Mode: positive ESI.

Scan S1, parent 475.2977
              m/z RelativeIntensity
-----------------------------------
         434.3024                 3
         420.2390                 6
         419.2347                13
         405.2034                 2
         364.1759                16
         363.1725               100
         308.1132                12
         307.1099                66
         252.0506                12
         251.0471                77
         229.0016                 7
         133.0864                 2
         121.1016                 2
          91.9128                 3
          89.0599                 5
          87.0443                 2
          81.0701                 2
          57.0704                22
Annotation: Neutral losses: C4H8 to 419.2347. Likely formula C28H43O4P ([M+H]+, ion C28H44O4P+). Class: Organic phosphoric acids and derivatives. (p = 0.89). Retention 6.8 min.
Possible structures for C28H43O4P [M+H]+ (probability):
  bis(2,4-ditert-butylphenyl) hydrogen phosphate, CC(C)(C)c1ccc(OP(=O)(O)Oc2ccc(C(C)(C)C)cc2C(C)(C)C)c(C(C)(C)C)c1 (0.30)
  bis(2,6-ditert-butylphenyl) hydrogen phosphate, CC(C)(C)c1cccc(C(C)(C)C)c1OP(=O)(O)Oc1c(C(C)(C)C)cccc1C(C)(C)C (0.07)
  CC(C)(C)CC(C)(C)c1ccc(OP(=O)(O)Oc2ccc(C(C)(C)CC(C)(C)C)cc2)cc1 (0.04)
  bis(3,5-ditert-butylphenyl) hydrogen phosphate, CC(C)(C)c1cc(OP(=O)(O)Oc2cc(C(C)(C)C)cc(C(C)(C)C)c2)cc(C(C)(C)C)c1 (0.03)
  none of these (0.56)

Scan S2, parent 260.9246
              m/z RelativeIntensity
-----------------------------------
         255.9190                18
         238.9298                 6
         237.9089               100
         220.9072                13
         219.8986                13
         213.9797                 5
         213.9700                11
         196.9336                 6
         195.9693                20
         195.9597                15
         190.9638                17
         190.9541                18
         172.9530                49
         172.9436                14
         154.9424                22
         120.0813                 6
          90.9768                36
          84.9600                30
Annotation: Reads as inorganic or metal-containing ion. (p = 0.80). Retention 8.1 min.

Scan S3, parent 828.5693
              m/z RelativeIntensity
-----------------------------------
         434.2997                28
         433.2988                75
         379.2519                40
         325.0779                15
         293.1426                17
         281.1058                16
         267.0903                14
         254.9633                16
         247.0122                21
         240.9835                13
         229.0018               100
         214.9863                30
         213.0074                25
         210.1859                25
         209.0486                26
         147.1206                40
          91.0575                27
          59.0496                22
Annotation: Fragments with one fitting formula: 59.0496 C3H7O+. Retention 6.6 min.

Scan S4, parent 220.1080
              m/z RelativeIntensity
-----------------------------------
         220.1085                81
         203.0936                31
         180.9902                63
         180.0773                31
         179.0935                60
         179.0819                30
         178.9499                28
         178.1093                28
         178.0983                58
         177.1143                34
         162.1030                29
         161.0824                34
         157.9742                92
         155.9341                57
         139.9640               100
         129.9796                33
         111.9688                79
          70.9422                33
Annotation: Neutral losses: C2H2O to 178.0983. Fragments with one fitting formula: 162.1030 C9H12N3+, 161.0824 C8H9N4+. Retention 7.2 min.

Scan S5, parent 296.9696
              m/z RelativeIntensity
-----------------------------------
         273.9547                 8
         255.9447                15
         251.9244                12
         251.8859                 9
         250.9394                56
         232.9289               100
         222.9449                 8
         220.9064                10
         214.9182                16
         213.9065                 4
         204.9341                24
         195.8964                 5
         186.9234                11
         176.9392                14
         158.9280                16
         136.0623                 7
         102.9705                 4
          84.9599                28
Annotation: Reads as inorganic or metal-containing ion. (p = 0.80). Retention 7.8 min.

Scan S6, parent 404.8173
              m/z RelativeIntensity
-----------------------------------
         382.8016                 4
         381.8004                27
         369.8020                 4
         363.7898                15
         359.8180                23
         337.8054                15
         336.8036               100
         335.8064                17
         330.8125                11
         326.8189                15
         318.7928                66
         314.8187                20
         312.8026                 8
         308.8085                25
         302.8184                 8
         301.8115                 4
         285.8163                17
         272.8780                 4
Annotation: Reads as inorganic or metal-containing ion. (p = 0.80). Retention 7.9 min.

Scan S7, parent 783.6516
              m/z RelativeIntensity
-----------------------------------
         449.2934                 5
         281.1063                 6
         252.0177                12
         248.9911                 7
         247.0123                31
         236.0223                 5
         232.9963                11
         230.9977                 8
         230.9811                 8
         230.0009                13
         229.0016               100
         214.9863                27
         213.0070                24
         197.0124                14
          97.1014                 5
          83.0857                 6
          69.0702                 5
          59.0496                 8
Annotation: Fragments with one fitting formula: 97.1014 C7H13+, 83.0857 C6H11+, 69.0702 C5H9+, 59.0496 C3H7O+. Retention 7.5 min.

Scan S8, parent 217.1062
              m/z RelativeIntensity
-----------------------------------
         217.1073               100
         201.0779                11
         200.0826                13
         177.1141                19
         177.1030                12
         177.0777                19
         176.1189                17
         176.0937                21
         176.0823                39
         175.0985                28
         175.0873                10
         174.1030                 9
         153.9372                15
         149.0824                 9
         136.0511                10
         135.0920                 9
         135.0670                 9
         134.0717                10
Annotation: Fragments with one fitting formula: 149.0824 C7H9N4+, 135.0920 C8H11N2+, 135.0670 C6H7N4+, 134.0717 C7H8N3+. Retention 7.6 min.

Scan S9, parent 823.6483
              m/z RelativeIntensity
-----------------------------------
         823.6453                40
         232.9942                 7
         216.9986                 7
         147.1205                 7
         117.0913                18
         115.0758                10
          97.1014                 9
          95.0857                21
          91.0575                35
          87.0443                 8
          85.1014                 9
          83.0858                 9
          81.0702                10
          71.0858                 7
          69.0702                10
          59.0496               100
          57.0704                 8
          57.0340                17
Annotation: Fragments with one fitting formula: 117.0913 C6H13O2+, 95.0857 C7H11+, 81.0702 C6H9+, 59.0496 C3H7O+, 57.0340 C3H5O+. Retention 7.6 min.

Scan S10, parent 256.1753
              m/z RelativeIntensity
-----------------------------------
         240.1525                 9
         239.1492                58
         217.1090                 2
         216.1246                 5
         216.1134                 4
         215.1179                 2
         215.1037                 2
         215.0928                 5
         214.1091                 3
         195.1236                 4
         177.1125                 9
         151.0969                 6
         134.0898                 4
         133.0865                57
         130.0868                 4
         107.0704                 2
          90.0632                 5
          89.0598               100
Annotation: Neutral losses: NH3 to 239.1492. [M+NH4]+ of C10H22O6, probably pentaethylene glycol, OCCOCCOCCOCCOCCO. Class: Organooxygen compounds. (p = 0.89). Retention 7.6 min.
Possible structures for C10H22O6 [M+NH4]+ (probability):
  pentaethylene glycol, OCCOCCOCCOCCOCCO (0.89)
  none of these (0.11)

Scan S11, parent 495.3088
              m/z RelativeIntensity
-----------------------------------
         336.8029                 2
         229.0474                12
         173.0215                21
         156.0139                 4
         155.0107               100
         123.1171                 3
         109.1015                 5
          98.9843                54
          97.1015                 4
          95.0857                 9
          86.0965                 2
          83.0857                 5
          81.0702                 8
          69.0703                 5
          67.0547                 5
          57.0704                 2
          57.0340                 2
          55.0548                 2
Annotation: Likely formula C24H47O8P ([M+H]+, ion C24H48O8P+). Class: Glycerophospholipids. (p = 0.99). Retention 7.7 min.

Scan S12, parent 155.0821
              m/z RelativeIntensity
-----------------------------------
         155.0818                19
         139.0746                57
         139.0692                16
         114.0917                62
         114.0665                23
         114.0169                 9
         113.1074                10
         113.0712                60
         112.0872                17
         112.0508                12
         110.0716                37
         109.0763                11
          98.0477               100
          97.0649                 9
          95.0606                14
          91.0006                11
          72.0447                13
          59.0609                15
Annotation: Neutral losses: C2H2O to 113.0712, CH2O2 to 109.0763, C2H4O2 to 95.0606. Likely formula C7H10N2O2 ([M+H]+, ion C7H11N2O2+). Retention 7.5 min.

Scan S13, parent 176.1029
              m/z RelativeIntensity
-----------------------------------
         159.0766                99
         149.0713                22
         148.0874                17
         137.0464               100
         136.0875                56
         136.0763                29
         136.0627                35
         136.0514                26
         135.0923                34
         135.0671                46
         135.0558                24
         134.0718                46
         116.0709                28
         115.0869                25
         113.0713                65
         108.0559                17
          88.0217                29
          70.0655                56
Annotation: Neutral losses: NH3 to 159.0766. Composition C6H14N3O3+; not identified further. Retention 7.0 min.

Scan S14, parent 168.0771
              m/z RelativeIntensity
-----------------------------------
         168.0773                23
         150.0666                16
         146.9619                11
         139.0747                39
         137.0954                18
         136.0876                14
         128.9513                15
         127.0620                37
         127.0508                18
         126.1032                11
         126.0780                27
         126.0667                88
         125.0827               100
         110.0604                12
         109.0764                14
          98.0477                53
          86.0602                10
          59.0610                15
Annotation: Neutral losses: H2O to 150.0666, C2H2O to 126.0667. Likely formula C7H9N3O2 ([M+H]+, ion C7H10N3O2+). (p = 0.91). Retention 7.0 min.

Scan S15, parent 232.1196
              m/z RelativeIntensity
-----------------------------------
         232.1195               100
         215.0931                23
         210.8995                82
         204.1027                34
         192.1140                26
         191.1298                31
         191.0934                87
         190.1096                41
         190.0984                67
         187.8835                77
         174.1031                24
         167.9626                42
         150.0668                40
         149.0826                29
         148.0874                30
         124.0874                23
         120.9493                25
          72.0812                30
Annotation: Neutral losses: NH3 to 215.0931, C2H2O to 190.1096. Fragments with one fitting formula: 174.1031 C10H12N3+, 149.0826 C7H9N4+, 148.0874 C8H10N3+, 124.0874 C6H10N3+, 72.0812 C4H10N+. Retention 7.6 min.

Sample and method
Source: Mus musculus
Acquired on: Q Exactive
Preparation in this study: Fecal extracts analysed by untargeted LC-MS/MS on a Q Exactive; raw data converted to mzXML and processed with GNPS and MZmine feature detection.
Material: feces
Data set: ApoE hypoxia additional mice for 3D mouse manuscript
Tags: bile acids, murine
